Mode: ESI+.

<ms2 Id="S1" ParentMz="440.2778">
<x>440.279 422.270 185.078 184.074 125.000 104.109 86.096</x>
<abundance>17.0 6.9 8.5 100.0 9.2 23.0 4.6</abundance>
<ann>"C20H43NO7P+ (precursor)" "" "" "C5H15NO4P+" "C2H6O4P+" "" "C5H12N+"</ann>
</ms2>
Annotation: Likely the lipid LPC 12:0 (C20H42NO7P, [M+H]+). This scan alone may not settle the call. Estimated probability 0.84. Elutes at 350 s.

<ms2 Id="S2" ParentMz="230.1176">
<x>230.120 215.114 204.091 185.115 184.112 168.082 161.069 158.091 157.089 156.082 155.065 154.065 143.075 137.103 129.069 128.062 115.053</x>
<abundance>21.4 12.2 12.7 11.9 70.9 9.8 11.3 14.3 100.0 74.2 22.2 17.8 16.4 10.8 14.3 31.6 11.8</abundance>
<ann>"C14H16NO2+ (precursor)" "" "" "" "C13H14N+" "C12H10N+" "" "" "C11H11N+•" "" "" "C11H8N+" "" "" "" "C10H8+•" ""</ann>
</ms2>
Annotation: C14H16NO2+; most likely C14H15NO2 as [M+H]+. No structure assigned. Estimated probability 0.78. Elutes at 350 s.

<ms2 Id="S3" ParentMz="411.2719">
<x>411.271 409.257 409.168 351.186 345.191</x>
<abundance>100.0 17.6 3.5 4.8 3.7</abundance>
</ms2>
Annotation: Composition C21H40NaO6+; not identified further. This ion alone may not settle the call. Elutes at 360 s.

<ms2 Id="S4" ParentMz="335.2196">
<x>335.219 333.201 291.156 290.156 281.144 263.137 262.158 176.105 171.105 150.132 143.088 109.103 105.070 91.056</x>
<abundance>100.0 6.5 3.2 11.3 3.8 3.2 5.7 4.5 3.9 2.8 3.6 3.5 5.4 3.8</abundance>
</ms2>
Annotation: Best ion formula, uncertain: C18H32NaO4+. This scan alone may not settle the call. Elutes at 361 s.

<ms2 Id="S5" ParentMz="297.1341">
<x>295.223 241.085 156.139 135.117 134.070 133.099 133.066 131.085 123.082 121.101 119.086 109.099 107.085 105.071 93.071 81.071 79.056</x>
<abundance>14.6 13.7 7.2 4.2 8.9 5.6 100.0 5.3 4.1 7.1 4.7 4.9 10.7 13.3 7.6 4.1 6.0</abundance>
<ann>"" "" "" "C10H15+" "" "" "C9H9O+" "C10H11+" "" "C9H13+" "C9H11+" "" "C8H11+" "C8H9+" "C7H9+" "" ""</ann>
</ms2>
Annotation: Best ion formula, uncertain: C15H21O6+. This scan alone may not settle the call. Estimated probability 0.80. Elutes at 362 s.

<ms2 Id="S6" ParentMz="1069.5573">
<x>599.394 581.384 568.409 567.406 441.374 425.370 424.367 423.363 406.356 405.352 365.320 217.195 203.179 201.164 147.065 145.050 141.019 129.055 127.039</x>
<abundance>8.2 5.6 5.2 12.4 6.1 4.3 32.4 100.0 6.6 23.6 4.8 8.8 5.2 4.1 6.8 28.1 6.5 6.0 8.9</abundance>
<ann>"C36H55O7+" "" "" "" "C30H49O2+" "" "" "C30H47O+" "" "C30H45+" "C27H41+" "C16H25+" "C15H23+" "C15H21+" "C6H11O4+" "C6H9O4+" "C6H5O4+" "C6H9O3+" "C6H7O3+"</ann>
</ms2>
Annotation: [M+H]+ of C54H84O21; probably Soyasaponin bg, CC1=C(O)C(=O)CC(OC2CC(C)(C)CC3C4=CCC5C6(C)CCC(OC7OC(C(=O)O)C(O)C(O)C7OC7OC(CO)C(O)C(O)C7OC7OC(C)C(O)C(O)C7O)C(C)(CO)C6CCC5(C)C4(C)CCC23C)O1 or a near isomer. Estimated probability 0.72. Elutes at 366 s.
Chance of each structure for C54H84O21 [M+H]+: Soyasaponin bg, CC1=C(O)C(=O)CC(OC2CC(C)(C)CC3C4=CCC5C6(C)CCC(OC7OC(C(=O)O)C(O)C(O)C7OC7OC(CO)C(O)C(O)C7OC7OC(C)C(O)C(O)C7O)C(C)(CO)C6CCC5(C)C4(C)CCC23C)O1: 72% | not listed: 28%

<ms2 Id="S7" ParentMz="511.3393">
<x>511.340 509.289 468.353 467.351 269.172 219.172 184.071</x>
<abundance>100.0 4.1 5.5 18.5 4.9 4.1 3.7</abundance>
<ann>"C30H48NaO5+ (precursor)" "" "" "C29H48NaO3+" "C13H26NaO4+" "C13H24NaO+" ""</ann>
</ms2>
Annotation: [M+Na]+ of C30H48O5; a weak lead is Asiatic Acid, CC1CCC2(C(=O)O)CCC3(C)C(=CCC4C5(C)CC(O)C(O)C(C)(CO)C5CCC43C)C2C1C or something close to it. Estimated probability 0.59. Elutes at 367 s.
Chance of each structure for C30H48O5 [M+Na]+: Asiatic Acid, CC1CCC2(C(=O)O)CCC3(C)C(=CCC4C5(C)CC(O)C(O)C(C)(CO)C5CCC43C)C2C1C: 47% | bayogenin, CC1(C)CCC2(C(=O)O)CCC3(C)C(=CCC4C5(C)CC(O)C(O)C(C)(CO)C5CCC43C)C2C1: 14% | euscaphic acid, CC1CCC2(C(=O)O)CCC3(C)C(=CCC4C5(C)CC(O)C(O)C(C)(C)C5CCC43C)C2C1(C)O: 13% | arjunic acid, CC1(C)CCC2(C(=O)O)CCC3(C)C(=CCC4C5(C)CC(O)C(O)C(C)(C)C5CCC43C)C2C1O: 5% | not listed: 21%

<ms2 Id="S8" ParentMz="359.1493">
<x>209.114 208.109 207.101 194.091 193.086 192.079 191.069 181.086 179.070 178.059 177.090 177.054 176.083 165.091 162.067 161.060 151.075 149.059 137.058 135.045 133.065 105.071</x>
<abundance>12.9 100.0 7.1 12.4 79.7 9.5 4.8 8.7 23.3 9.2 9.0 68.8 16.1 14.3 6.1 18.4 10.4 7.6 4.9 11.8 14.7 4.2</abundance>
<ann>"" "C12H16O3+•" "C12H15O3+" "" "C11H13O3+" "" "" "C10H13O3+" "C10H11O3+" "" "C11H13O2+" "C10H9O3+" "C11H12O2+•" "C10H13O2+" "" "C10H9O2+" "C9H11O2+" "C9H9O2+" "" "C8H7O2+" "C9H9O+" "C8H9+"</ann>
</ms2>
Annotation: C20H23O6+; most likely C20H22O6 as [M+H]+. No structure assigned. Estimated probability 0.75. Elutes at 374 s.
Chance of each structure for C20H22O6 [M+H]+: COc1cc(C2Oc3cc(C(C)=O)ccc3OC2C)cc(OC)c1OC (in silico): 15% | not listed: 85%

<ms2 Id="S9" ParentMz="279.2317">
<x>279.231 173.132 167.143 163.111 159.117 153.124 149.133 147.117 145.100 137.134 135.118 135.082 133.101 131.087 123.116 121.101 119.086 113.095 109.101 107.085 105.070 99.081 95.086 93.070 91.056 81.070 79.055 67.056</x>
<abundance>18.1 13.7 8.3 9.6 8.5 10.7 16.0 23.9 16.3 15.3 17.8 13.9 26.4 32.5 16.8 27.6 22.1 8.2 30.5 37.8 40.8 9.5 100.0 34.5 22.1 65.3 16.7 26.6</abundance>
<ann>"C18H31O2+ (precursor)" "" "C11H19O+" "C11H15O+" "" "" "C11H17+" "C11H15+" "" "" "C10H15+" "" "C10H13+" "" "C9H15+" "C9H13+" "C9H11+" "C7H13O+" "C8H13+" "C8H11+" "C8H9+" "C6H11O+" "C7H11+" "C7H9+" "" "C6H9+" "C6H7+" ""</ann>
</ms2>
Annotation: Composition C18H31O2+; not identified further. Class: Fatty Acyls. Estimated probability 1.00. Elutes at 379 s.

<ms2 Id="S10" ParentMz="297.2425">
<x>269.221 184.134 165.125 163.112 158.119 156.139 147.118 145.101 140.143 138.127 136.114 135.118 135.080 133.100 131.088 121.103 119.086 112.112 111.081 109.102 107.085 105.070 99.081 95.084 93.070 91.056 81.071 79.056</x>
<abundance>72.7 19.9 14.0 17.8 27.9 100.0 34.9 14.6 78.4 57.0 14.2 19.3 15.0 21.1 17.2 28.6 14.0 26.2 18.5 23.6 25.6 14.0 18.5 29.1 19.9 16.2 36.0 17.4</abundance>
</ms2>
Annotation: Best ion formula, uncertain: C18H33O3+. Much of the strong signal is not assigned to this ion. Elutes at 379 s.

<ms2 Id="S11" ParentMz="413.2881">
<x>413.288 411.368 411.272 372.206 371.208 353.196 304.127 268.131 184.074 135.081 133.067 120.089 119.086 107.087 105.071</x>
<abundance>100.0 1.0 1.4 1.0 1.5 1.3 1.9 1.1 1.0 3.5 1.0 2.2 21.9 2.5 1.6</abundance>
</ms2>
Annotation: By mass alone: 135.081 C9H11O+, 119.086 C9H11+. No confident formula. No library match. Elutes at 384 s.

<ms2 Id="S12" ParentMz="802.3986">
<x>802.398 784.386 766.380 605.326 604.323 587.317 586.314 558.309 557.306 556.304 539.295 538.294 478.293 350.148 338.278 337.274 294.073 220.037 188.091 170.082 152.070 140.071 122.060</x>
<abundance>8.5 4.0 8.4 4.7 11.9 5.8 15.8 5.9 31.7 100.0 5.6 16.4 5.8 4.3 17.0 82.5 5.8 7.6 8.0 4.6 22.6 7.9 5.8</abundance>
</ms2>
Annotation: By mass alone: 152.070 C8H10NO2+, 140.071 C7H10NO2+, 122.060 C7H8NO+. No confident formula. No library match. Elutes at 387 s.

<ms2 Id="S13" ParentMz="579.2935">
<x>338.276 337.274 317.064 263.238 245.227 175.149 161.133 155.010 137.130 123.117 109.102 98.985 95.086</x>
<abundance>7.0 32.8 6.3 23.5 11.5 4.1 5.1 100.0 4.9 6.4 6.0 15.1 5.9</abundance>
<ann>"" "C21H37O3+" "C9H18O10P+" "C18H31O+" "C18H29+" "C13H19+" "C12H17+" "C3H8O5P+" "" "C9H15+" "C8H13+" "H4O4P+" "C7H11+"</ann>
</ms2>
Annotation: Best ion formula, uncertain: C27H48O11P+. Estimated probability 0.80. Elutes at 394 s.

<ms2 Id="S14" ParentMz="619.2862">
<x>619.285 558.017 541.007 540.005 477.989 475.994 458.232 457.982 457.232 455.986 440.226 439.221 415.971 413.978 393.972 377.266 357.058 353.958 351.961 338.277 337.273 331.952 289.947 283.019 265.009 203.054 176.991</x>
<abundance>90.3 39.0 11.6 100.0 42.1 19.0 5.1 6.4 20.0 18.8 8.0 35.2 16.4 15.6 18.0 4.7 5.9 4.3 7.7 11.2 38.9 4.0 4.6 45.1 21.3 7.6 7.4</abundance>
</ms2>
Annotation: Composition C27H49NaO12P+; not identified further. This scan alone may not settle the call. Much of the strong signal is not assigned to this ion. Elutes at 394 s.

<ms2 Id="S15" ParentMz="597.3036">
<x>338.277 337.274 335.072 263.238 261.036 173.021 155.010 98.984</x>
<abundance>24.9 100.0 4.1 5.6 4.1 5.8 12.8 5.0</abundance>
<ann>"" "C21H37O3+" "" "C18H31O+" "" "C3H10O6P+" "C3H8O5P+" "H4O4P+"</ann>
</ms2>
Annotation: A weak lead: LPI 18:2, C27H49O12P, [M+H]+. Estimated probability 0.67. Elutes at 395 s.

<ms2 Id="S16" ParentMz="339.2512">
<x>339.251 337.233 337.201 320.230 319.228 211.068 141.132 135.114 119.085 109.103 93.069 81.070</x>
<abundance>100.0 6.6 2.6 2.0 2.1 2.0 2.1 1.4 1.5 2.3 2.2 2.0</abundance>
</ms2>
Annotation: Best ion formula, uncertain: C18H36NaO4+. Elutes at 402 s.

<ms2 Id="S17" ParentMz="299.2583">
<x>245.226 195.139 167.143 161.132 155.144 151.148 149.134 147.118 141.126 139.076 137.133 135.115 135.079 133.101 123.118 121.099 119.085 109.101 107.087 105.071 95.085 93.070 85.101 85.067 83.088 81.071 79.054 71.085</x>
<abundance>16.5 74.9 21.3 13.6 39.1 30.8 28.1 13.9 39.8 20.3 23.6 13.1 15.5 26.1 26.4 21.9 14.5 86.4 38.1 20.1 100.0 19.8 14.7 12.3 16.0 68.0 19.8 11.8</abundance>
<ann>"C18H29+" "" "C11H19O+" "C12H17+" "C10H19O+" "C11H19+" "C11H17+" "" "" "C8H11O2+" "C10H17+" "" "" "C10H13+" "C9H15+" "" "" "C8H13+" "" "C8H9+" "C7H11+" "C7H9+" "C6H13+" "" "" "C6H9+" "C6H7+" "C5H11+"</ann>
</ms2>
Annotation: C18H35O3+; most likely C18H34O3 as [M+H]+. No structure assigned. Estimated probability 0.77. Elutes at 403 s.

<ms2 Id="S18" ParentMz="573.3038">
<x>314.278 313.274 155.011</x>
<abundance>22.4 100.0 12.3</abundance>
<ann>"" "C19H37O3+" "C3H8O5P+"</ann>
</ms2>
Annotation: Likely the lipid LPI 16:0 (C25H49O12P, [M+H]+). Estimated probability 0.90. Elutes at 405 s.

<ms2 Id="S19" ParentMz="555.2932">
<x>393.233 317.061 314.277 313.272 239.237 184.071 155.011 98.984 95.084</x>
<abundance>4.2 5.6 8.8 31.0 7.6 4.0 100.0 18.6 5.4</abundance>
<ann>"" "" "" "" "C16H31O+" "" "C3H8O5P+" "H4O4P+" ""</ann>
</ms2>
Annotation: Likely the lipid LPI 16:0 (C25H49O12P, [M+H-H2O]+). This scan alone may not settle the call. Estimated probability 0.78. Elutes at 406 s.

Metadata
Source given for the study: food metagenome
Instrument: maXis
Method: C18 RP-UHPLC, Bruker maXis Impact Q-TOF, positive mode LC-MS/MS
Extract: ethanol
Material: food and beverage
Dataset: Global Foodomics dataset 3500
Tags: food
